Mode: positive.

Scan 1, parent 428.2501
[70.0654,100] = C4H8N+ | [169.1335,55] = C9H17N2O+ | [212.1029,33] = C9H14N3O3+
[283.1758,26] = C13H23N4O3+ | [177.0545,24] = C10H9O3+ | [197.1285,16] = C10H17N2O2+
[311.1719,12] = C14H23N4O4+ | [72.0809,10] = C4H10N+ | [314.2065,9] = C15H28N3O4+
[343.1667,8] | [84.0807,6] = C5H10N+ | [86.0964,6] = C5H12N+
[267.0968,5] = C12H15N2O5+ | [116.0708,5] = C5H10NO2+ | [129.1019,5] = C6H13N2O+
Assignment: Ion C19H34N5O6+, likely [M+H]+ of C19H33N5O6; structure open. Elutes at 108 s.
Structure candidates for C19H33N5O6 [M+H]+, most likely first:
- CC(C)C(NC(=O)C(NC(=O)C1CCCN1C(=O)C(N)CC(N)=O)C(C)C)C(=O)O (in silico) (8%)
- CC(C)C(NC(=O)CNC(=O)CNC(=O)C(NC(=O)C1CCCN1)C(C)C)C(=O)O (in silico) (4%)
- not listed (88%)

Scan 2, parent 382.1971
[173.1285,100] = C8H17N2O2+ | [110.0713,41] = C5H8N3+ | [86.0965,41] = C5H12N+
[223.1556,27] | [70.0654,18] = C4H8N+ | [201.1234,17] = C9H17N2O3+
[287.1023,16] = C15H15N2O4+ | [251.1501,16] | [152.0703,13] = C8H10NO2+
[178.1337,11] = C10H16N3+ | [182.0810,11] = C9H12NO3+ | [84.0809,10] = C5H10N+
[136.0757,9] = C8H10NO+ | [87.0553,9] = C3H7N2O+ | [269.0906,8]
[128.1069,7] = C7H14NO+ | [60.0448,6] = C2H6NO+ | [165.0548,6] = C9H9O3+
[129.1024,5] = C6H13N2O+ | [138.0657,5] = C6H8N3O+ | [116.0706,5] = C5H10NO2+
[120.0807,5] = C8H10N+
Assignment: Ion C18H28N3O6+, likely [M+H]+ of C18H27N3O6; structure open. Elutes at 118 s.
Structure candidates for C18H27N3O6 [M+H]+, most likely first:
- Ser-Leu-Tyr, CC(C)CC(NC(=O)C(N)CO)C(=O)NC(Cc1ccc(O)cc1)C(=O)O (30%)
- Ser-Ile-Tyr, CCC(C)C(NC(=O)C(N)CO)C(=O)NC(Cc1ccc(O)cc1)C(=O)O (12%)
- not listed (58%)

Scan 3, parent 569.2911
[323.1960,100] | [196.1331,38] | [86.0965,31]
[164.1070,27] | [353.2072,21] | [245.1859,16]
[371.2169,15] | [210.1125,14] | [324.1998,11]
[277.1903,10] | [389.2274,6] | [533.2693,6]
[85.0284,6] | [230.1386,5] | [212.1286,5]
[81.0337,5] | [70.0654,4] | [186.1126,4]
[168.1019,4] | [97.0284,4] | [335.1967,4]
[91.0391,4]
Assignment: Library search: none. Formula: undetermined. Mass differences fit C12H20O10 to 245.1859. Small ions: 164.1070 C10H14NO+, 86.0965 C5H12N+, 85.0284 C4H5O2+. Commonly read as 86.0965 (leucine or isoleucine immonium), though other structures fit. Elutes at 112 s.

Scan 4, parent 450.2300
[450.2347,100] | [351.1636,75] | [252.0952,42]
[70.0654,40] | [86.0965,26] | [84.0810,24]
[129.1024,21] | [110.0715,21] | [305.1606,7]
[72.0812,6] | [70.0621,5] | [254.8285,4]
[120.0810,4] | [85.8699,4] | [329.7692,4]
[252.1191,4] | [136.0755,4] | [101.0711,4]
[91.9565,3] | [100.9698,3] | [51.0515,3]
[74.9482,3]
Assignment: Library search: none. Formula: undetermined. Small ions: 129.1024 C6H13N2O+, 120.0810 C8H10N+, 110.0715 C5H8N3+, 86.0965 C5H12N+, 84.0810 C5H10N+, 72.0812 C4H10N+, 70.0654 C4H8N+. Commonly read as 110.0715 (histidine immonium), 86.0965 (leucine or isoleucine immonium), 84.0810 (lysine or pipecolate immonium), though other structures fit. Elutes at 108 s.

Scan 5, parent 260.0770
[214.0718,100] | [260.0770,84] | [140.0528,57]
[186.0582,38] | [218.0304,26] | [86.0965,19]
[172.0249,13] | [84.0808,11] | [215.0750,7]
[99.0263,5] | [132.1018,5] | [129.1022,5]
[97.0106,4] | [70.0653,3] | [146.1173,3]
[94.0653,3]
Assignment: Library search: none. Formula candidates: C11H18NO2S2+ (90% of fragment height). The first would be C11H17NO2S2 as [M+H]+. Assuming C11H18NO2S2+: fragment formulas: 218.0304 C8H12NO2S2+, 214.0718 C10H16NS2+, 186.0582 C8H12NO2S+, 172.0249 C7H10NS2+, 140.0528 C7H10NS+, 132.1018 C6H14NO2+, 99.0263 C5H7S+, 86.0965 C5H12N+, 84.0808 C5H10N+. Mass differences fit C3H6 to 218.0304, CH2O2 to 214.0718. Elutes at 114 s.

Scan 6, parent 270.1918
[242.1974,100] = C11H24N5O+ | [157.1084,98] = C6H13N4O+ | [70.0654,77] = C4H8N+
[86.0965,64] = C5H12N+ | [112.0865,42] = C5H10N3+ | [72.0810,41] = C4H10N+
[270.1921,39] = precursor | [110.0712,35] = C5H8N3+ | [84.0807,33] = C5H10N+
[183.1492,31] = C10H19N2O+ | [225.1712,28] = C11H21N4O+ | [129.1016,17] = C6H13N2O+
[116.0705,11] = C5H10NO2+ | [140.0817,10] = C6H10N3O+ | [149.0059,9]
[120.0810,7] = C8H10N+ | [181.0324,6] | [84.0446,6] = C4H6NO+
[69.0704,4] = C5H9+ | [69.9331,4] | [169.0485,4]
[73.9150,4]
Assignment: Tentatively CCC(C)C(NC(=O)C(N)CCCN=C(N)N)C(=O)O or a related isomer (C12H25N5O3, [M+H-H2O]+). Likely class: Carboxylic acids and derivatives. Elutes at 113 s.

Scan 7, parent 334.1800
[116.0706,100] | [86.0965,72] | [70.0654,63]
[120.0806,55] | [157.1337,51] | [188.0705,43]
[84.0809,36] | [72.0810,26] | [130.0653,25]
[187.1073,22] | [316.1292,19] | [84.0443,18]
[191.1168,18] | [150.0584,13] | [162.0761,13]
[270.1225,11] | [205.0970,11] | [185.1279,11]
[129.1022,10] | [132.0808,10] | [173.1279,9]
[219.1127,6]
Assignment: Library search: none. Formula candidates: C22H24NO2+ (61% of fragment height). The first would be C22H23NO2 as [M+H]+. Assuming C22H24NO2+: fragment formulas: 188.0705 C11H10NO2+, 132.0808 C9H10N+, 130.0653 C9H8N+, 120.0806 C8H10N+, 116.0706 C5H10NO2+, 86.0965 C5H12N+, 84.0809 C5H10N+, 84.0443 C4H6NO+, 72.0810 C4H10N+, 70.0654 C4H8N+. Elutes at 109 s.

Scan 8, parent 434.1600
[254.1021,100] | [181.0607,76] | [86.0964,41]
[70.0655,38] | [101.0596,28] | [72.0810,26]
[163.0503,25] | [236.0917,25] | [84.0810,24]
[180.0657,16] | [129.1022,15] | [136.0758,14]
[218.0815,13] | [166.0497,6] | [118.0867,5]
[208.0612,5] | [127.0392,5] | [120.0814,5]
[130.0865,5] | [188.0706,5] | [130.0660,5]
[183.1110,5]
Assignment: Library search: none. Formula: undetermined. Small ions: 136.0758 C8H10NO+, 129.1022 C6H13N2O+, 127.0392 C6H7O3+, 120.0814 C8H10N+, 118.0867 C5H12NO2+, 101.0596 C5H9O2+, 86.0964 C5H12N+, 84.0810 C5H10N+, 72.0810 C4H10N+, 70.0655 C4H8N+. Commonly read as 86.0964 (leucine or isoleucine immonium), 84.0810 (lysine or pipecolate immonium), 70.0655 (proline immonium), though other structures fit. Elutes at 114 s.

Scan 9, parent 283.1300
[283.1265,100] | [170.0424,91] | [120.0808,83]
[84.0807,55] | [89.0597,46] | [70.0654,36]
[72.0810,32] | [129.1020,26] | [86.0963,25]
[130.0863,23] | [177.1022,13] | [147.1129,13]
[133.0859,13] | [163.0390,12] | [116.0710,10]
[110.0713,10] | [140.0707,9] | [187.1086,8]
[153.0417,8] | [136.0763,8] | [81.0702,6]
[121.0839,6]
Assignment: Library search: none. Formula: undetermined. Small ions: 147.1129 C6H15N2O2+, 140.0707 C7H10NO2+, 136.0763 C8H10NO+, 133.0859 C6H13O3+, 130.0863 C6H12NO2+, 120.0808 C8H10N+, 116.0710 C5H10NO2+, 110.0713 C5H8N3+, 89.0597 C4H9O2+, 86.0963 C5H12N+, 84.0807 C5H10N+, 81.0702 C6H9+, 72.0810 C4H10N+, 70.0654 C4H8N+. Commonly read as 120.0808 (phenylalanine immonium), 89.0597 (polyethylene glycol unit), 86.0963 (leucine or isoleucine immonium), though other structures fit. Elutes at 105 s.

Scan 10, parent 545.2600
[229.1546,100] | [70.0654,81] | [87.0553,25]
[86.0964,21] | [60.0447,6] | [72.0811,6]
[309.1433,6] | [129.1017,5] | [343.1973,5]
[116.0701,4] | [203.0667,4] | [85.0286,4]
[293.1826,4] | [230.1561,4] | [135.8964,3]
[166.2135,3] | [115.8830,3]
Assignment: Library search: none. Formula candidates: C27H37N4O8+ (87% of fragment height). Small ions: 87.0553 C3H7N2O+, 86.0964 C5H12N+, 72.0811 C4H10N+, 70.0654 C4H8N+, 60.0447 C2H6NO+. Commonly read as 86.0964 (leucine or isoleucine immonium), 70.0654 (proline immonium), though other structures fit. Elutes at 110 s.

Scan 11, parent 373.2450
[72.0811,100] = C4H10N+ | [86.0965,77] = C5H12N+ | [157.1338,53] = C8H17N2O+
[129.1022,50] = C6H13N2O+ | [84.0809,49] = C5H10N+ | [185.1285,45] = C9H17N2O2+
[189.1232,43] = C8H17N2O3+ | [70.0654,26] = C4H8N+ | [116.0705,14] = C5H10NO2+
[171.1497,11] = C9H19N2O+ | [173.1286,9] = C8H17N2O2+ | [199.1435,8] = C10H19N2O2+
[284.1965,8] = C14H26N3O3+ | [130.0862,7] = C6H12NO2+ | [84.0445,6] = C4H6NO+
[154.0504,6] = C7H8NO3+ | [85.0283,4] | [185.1650,3]
[239.1746,3] | [197.1649,3]
Assignment: Tentatively CCC(C)C(NC(=O)C(C)NC(=O)C(N)C(C)C)C(=O)NC(C)C(=O)O or a related isomer (C17H32N4O5, [M+H]+). Likely class: Polypeptides. Elutes at 117 s.

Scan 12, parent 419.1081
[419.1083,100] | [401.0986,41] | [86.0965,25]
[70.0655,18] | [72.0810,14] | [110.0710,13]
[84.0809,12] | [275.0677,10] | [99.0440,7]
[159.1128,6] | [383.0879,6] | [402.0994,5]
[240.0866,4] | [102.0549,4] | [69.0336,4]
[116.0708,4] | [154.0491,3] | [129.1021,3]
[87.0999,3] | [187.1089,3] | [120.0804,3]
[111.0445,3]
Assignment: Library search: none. Formula candidates: C13H20N6O8P+ (90% of fragment height). Mass differences fit H2O to 401.0986, 2 H2O to 383.0879. Small ions: 159.1128 C7H15N2O2+, 129.1021 C6H13N2O+, 120.0804 C8H10N+, 116.0708 C5H10NO2+, 111.0445 C6H7O2+, 110.0710 C5H8N3+, 102.0549 C4H8NO2+, 99.0440 C5H7O2+, 86.0965 C5H12N+, 84.0809 C5H10N+, 72.0810 C4H10N+, 70.0655 C4H8N+, 69.0336 C4H5O+. Commonly read as 110.0710 (histidine immonium), 86.0965 (leucine or isoleucine immonium), 84.0809 (lysine or pipecolate immonium), though other structures fit. Elutes at 107 s.

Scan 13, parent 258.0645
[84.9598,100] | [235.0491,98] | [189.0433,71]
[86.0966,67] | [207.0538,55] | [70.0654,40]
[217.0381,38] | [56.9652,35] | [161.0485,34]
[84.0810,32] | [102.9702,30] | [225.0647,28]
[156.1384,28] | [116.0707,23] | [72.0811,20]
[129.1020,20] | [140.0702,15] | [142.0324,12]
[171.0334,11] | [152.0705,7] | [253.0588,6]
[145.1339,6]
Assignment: Likely calcium adduct ion: CaC9H16NO5+. Elutes at 106 s.

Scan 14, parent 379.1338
[216.0880,100] = C10H10N5O+ | [70.0654,77] = C4H8N+ | [86.0965,54] = C5H12N+
[286.0929,51] = C13H12N5O3+ | [379.1388,44] = precursor | [84.0809,40] = C5H10N+
[72.0811,36] = C4H10N+ | [144.0811,33] = C10H10N+ | [116.0706,32] = C5H10NO2+
[129.1019,20] = C6H13N2O+ | [246.0982,18] | [361.1369,17]
[218.0659,16] = C8H12NO6+ | [110.0712,15] = C5H8N3+ | [295.1647,12]
[258.0986,10] = C12H12N5O2+ | [240.0879,7] = C12H10N5O+ | [102.0548,7] = C4H8NO2+
[84.0443,6] = C4H6NO+ | [258.0741,6] | [201.1234,5]
[120.0804,5] = C8H10N+
Assignment: Ion C15H19N6O6+, likely [M+H]+ of C15H18N6O6; structure open. A better scan would help confirm this. Elutes at 117 s.
Structure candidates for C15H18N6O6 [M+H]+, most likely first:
- COC(=O)NC(C(=O)O)C(O)Cc1c(C)nc2n(C)c3nc[nH]c3c(=O)n12 (in silico) (14%)
- not listed (86%)

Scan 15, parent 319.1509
[277.1290,100] = C13H17N4O3+ | [319.1511,72] = precursor | [159.1128,72] = C7H15N2O2+
[302.1240,53] = C14H16N5O3+ | [259.1186,22] = C13H15N4O2+ | [72.0810,17] = C4H10N+
[187.1076,16] = C8H15N2O3+ | [86.0965,14] = C5H12N+ | [160.1165,11]
[231.0761,10] = C12H11N2O3+ | [87.0553,8] = C3H7N2O+ | [120.0807,8] = C8H10N+
[114.0913,7] = C6H12NO+ | [278.1319,7] | [233.1395,7] = C12H17N4O+
[303.1270,6] | [188.0707,6] = C11H10NO2+ | [284.1135,6] = C14H14N5O2+
[173.1283,5] | [60.0448,4] = C2H6NO+ | [70.0654,4] = C4H8N+
[84.0808,4]
Assignment: Ion formula probably C14H19N6O3+. Elutes at 114 s.

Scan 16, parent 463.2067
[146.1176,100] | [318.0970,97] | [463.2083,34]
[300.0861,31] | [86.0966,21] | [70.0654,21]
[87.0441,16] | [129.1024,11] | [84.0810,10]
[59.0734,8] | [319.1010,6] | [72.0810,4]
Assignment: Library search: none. Formula candidates: C23H31N2O8+ (87% of fragment height). The first would be C23H30N2O8 as [M+H]+. Assuming C23H31N2O8+: fragment formulas: 318.0970 C16H16NO6+, 300.0861 C16H14NO5+, 146.1176 C7H16NO2+, 129.1024 C6H13N2O+, 87.0441 C4H7O2+, 86.0966 C5H12N+, 84.0810 C5H10N+, 70.0654 C4H8N+. Elutes at 117 s.

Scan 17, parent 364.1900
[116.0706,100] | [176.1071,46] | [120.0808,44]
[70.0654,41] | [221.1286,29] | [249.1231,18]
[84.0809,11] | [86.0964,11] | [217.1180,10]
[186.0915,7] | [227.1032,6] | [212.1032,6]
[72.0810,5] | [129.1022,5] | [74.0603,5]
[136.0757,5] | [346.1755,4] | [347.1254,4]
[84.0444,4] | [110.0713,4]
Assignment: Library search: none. Formula candidates: C15H30N3O5S+ (94% of fragment height). The first would be C15H29N3O5S as [M+H]+. Assuming C15H30N3O5S+: fragment formulas: 249.1231 C13H17N2O3+, 227.1032 C10H15N2O4+, 221.1286 C12H17N2O2+, 217.1180 C9H17N2O4+, 212.1032 C9H14N3O3+, 186.0915 C12H12NO+, 176.1071 C11H14NO+, 136.0757 C8H10NO+, 129.1022 C6H13N2O+, 120.0808 C8H10N+, 116.0706 C5H10NO2+, 86.0964 C5H12N+, 84.0809 C5H10N+, 74.0603 C3H8NO+, 72.0810 C4H10N+, 70.0654 C4H8N+. Elutes at 115 s.

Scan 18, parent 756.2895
[298.0915,100] = C13H16NO7+ | [85.0285,38] = C4H5O2+ | [97.0282,38] = C5H5O2+
[166.0500,22] = C8H8NO3+ | [143.0703,21] = C7H11O3+ | [316.1029,17] = C13H18NO8+
[178.0500,16] = C9H8NO3+ | [280.0818,15] = C13H14NO6+ | [154.0500,15] = C7H8NO3+
[262.0714,14] = C13H12NO5+ | [127.0392,6] = C6H7O3+ | [99.0440,6] = C5H7O2+
[208.0611,5] = C10H10NO4+ | [185.0812,5] = C9H13O4+ | [232.0608,5] = C12H10NO4+
[244.0592,4] | [101.0600,4] = C5H9O2+ | [196.0611,4] = C9H10NO4+
[299.0952,4] | [190.0506,4] | [87.0443,4]
[69.0337,3]
Assignment: Ion formula probably C31H50NO20+. Elutes at 111 s.

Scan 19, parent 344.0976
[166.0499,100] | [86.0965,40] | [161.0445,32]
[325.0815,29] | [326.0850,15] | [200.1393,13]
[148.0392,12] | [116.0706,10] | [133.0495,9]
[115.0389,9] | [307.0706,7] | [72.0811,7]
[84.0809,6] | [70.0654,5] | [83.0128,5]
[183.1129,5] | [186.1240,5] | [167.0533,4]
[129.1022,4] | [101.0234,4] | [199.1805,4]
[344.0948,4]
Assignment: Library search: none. Formula: undetermined. Small ions: 116.0706 C5H10NO2+, 115.0389 C5H7O3+, 86.0965 C5H12N+, 84.0809 C5H10N+, 83.0128 C4H3O2+, 72.0811 C4H10N+, 70.0654 C4H8N+. Commonly read as 86.0965 (leucine or isoleucine immonium), though other structures fit. Elutes at 117 s.

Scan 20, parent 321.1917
[289.1654,100] = C15H21N4O2+ | [116.0706,34] = C5H10NO2+ | [106.0651,29] = C7H8N+
[86.0965,24] = C5H12N+ | [70.0654,19] = C4H8N+ | [174.1026,18] = C10H12N3+
[143.1180,18] = C7H15N2O+ | [132.0806,16] = C9H10N+ | [321.1913,13] = precursor
[120.0806,11] = C8H10N+ | [290.1684,10] | [150.0581,7]
[72.0811,6] = C4H10N+ | [84.0809,5] = C5H10N+ | [184.1080,5] = C8H14N3O2+
[171.1124,4] = C8H15N2O2+ | [158.0925,4] = C6H12N3O2+ | [188.0705,3]
[246.1227,3]
Assignment: Ion formula probably C16H25N4O3+. Elutes at 111 s.

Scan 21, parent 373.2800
[129.1022,100] = C6H13N2O+ | [84.0809,70] = C5H10N+ | [86.0965,40] = C5H12N+
[70.0654,25] = C4H8N+ | [72.0811,20] = C4H10N+ | [373.2817,18] = precursor
[101.1072,8] = C5H13N2+ | [197.1649,7] = C11H21N2O+ | [116.0707,4] = C5H10NO2+
[242.1869,4] = C12H24N3O2+ | [110.0715,4] | [84.0445,4]
[224.1755,3] | [85.0286,3]
Assignment: Tentatively Lys-Ile-Leu, CCC(C)C(NC(=O)C(N)CCCCN)C(=O)NC(CC(C)C)C(=O)O or a related isomer (C18H36N4O4, [M+H]+). Elutes at 113 s.

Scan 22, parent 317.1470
[317.1476,100] = precursor | [116.0706,52] = C5H10NO2+ | [159.1129,52] = C7H15N2O2+
[86.0965,37] = C5H12N+ | [173.1285,26] = C8H17N2O2+ | [204.0632,26] = C9H11NNaO3+
[72.0811,21] = C4H10N+ | [70.0654,19] = C4H8N+ | [84.0808,12] = C5H10N+
[187.1082,12] = C8H15N2O3+ | [132.1019,10] = C6H14NO2+ | [85.0286,9] = C4H5O2+
[129.1022,9] = C6H13N2O+ | [187.1442,9] = C9H19N2O2+ | [137.0599,7] = C8H9O2+
[154.0841,7] = C6H13NNaO2+ | [166.0499,6] = C8H8NO3+ | [143.1181,6] = C7H15N2O+
[299.0991,5] | [60.0449,5] = C2H6NO+ | [84.0446,5] = C4H6NO+
[120.0809,5] = C8H10N+
Assignment: Likely H-Tyr-Leu-OH, CC(C)CC(NC(=O)C(N)Cc1ccc(O)cc1)C(=O)O or a close isomer (C15H22N2O4, [M+Na]+). Another ion of the same compound would help confirm this. Elutes at 106 s.

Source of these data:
Organism or sample type: Homo sapiens
Acquired on: Q Exactive
Preparation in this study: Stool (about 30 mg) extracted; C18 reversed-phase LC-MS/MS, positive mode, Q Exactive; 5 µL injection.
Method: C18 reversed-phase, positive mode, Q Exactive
Clinical group: inflammatory bowel disease
Material: feces
Study: SEED - Hyperbaric
MassIVE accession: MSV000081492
